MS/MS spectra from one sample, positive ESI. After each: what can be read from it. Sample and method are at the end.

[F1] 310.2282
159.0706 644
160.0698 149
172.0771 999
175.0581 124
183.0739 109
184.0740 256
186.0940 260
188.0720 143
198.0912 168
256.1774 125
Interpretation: Likely calcium adduct ion: CaC16H34N2O+. Retention 5.0 min.

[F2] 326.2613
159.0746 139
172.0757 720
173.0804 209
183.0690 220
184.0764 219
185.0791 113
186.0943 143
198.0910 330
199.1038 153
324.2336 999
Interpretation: Likely calcium adduct ion: CaC17H38N2O+. Retention 5.1 min.

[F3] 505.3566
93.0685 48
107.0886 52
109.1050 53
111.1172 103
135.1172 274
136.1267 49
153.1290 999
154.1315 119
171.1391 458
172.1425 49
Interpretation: Best ion formula, uncertain: C27H51O8+. What was isolated is the M+2 isotope of that ion. Retention 5.1 min.

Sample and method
Sample origin: Pseudomonas aeruginosa
Acquired on: microTOF LC
Study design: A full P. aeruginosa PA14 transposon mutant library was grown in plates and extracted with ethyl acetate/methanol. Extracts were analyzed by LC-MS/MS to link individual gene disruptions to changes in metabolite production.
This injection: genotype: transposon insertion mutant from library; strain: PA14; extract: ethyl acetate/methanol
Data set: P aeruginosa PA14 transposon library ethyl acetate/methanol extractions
